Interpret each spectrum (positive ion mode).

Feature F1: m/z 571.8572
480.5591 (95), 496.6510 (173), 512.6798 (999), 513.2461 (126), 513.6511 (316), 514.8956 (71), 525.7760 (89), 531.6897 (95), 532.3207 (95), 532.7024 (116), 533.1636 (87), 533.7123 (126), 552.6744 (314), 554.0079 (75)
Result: Reads as inorganic or metal-containing ion. Confidence 0.65. Retention 18.6 min.

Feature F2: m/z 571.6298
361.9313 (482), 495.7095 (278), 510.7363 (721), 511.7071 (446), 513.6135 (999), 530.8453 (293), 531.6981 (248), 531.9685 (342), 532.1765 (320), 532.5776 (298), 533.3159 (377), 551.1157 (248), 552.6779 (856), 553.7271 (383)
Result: Reads as inorganic or metal-containing ion. Confidence 0.65. Retention 18.5 min.

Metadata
Sample origin: Fungi
Mass spectrometer: amaZon X
Preparation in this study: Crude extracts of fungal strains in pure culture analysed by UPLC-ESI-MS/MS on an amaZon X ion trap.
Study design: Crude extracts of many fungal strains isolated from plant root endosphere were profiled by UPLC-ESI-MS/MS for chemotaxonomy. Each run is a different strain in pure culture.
Method: UPLC-ESI-MS/MS, amaZon X
Material: crude extract of pure fungal culture
Setting: root endosphere isolate
Study: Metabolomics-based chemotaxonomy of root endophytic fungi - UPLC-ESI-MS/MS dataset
